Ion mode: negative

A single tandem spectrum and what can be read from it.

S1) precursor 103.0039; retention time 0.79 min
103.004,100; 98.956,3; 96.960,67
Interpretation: Tentative composition C3H3O4-.
